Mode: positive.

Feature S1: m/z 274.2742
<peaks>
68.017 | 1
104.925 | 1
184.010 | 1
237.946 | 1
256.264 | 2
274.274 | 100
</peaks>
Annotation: The ion is C16H36NO2+.

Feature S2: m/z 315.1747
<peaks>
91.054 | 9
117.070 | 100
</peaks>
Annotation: Best ion formula, uncertain: C23H23O+. Confidence 0.78.
Assigned peaks: m/z 117.070 C9H9+ | m/z 91.054 C7H7+

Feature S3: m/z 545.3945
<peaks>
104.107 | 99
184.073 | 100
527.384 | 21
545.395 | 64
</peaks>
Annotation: Neutral losses: H2O to 527.384. Candidate ion formulas, none certain: C32H53N2O5+ (score 0.87, explains 84%). The first would be C32H52N2O5 as [M+H]+. Under C32H53N2O5+: fragment formulas: 527.384 C32H51N2O4+, 104.107 C5H14NO+. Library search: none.

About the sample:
Organism: Homo sapiens
MS platform: Thermo Q Exactive Orbitrap
Study design: Lipidomics of prostate cancer 22Rv1 cells comparing control with two CRISPR knockouts of THEM6, a gene linked to treatment resistance and lipid homeostasis. Each cell line was extracted in three biological replicates with three technical injections each.
Material: prostate cancer cells
Genotype: THEM6 knockout 2 (CRISPR)
Strain: 22Rv1
Extract: butanol-methanol 1:1
Run details: condition: 22rv1_T6_KO2
Title: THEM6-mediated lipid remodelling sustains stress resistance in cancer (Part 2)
